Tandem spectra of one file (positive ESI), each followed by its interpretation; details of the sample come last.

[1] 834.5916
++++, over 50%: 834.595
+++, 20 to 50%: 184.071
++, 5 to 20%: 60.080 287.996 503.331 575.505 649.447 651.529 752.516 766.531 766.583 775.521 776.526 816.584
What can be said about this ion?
Mass differences fit H2O to 816.584, C5H8 to 766.531. Small ions: 60.080 C3H10N+. Elutes at 797 s.

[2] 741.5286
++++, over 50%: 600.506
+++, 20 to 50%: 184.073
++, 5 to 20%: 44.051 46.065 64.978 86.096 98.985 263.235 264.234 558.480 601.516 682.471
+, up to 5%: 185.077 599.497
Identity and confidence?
Mass differences fit C2H8NO4P to 600.506. Small ions: 86.096 C5H12N+, 46.065 C2H8N+, 44.051 C2H6N+. Elutes at 799 s.

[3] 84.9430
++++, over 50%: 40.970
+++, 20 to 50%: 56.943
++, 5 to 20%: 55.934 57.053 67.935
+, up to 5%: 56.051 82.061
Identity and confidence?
Likely inorganic or metal-containing ion. (p = 0.80). Elutes at 795 s.

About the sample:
Organism: Homo sapiens
Acquired on: 6545 Q-TOF LC/MS
Dose: 5 uL injection
Method: reversed-phase LC
Title: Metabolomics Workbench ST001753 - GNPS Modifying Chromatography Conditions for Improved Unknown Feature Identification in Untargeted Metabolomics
Tags: GNPS
